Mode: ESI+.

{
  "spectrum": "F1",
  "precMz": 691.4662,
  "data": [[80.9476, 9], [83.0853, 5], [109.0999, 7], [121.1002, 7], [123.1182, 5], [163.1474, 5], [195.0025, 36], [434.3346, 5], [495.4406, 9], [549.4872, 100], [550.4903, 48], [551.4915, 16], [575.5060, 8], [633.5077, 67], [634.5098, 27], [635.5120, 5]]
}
Low-mass fragments fit 163.1474 C12H19+, 121.1002 C9H13+, 83.0853 C6H11+. No formula scored well. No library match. tR 9.4 min.

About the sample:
Acquired on: maXis
Sample metadata: method: C18 RP-UHPLC positive maXis; run type: blank
Data set: GFOP - Food - Plate16 fruit/veg
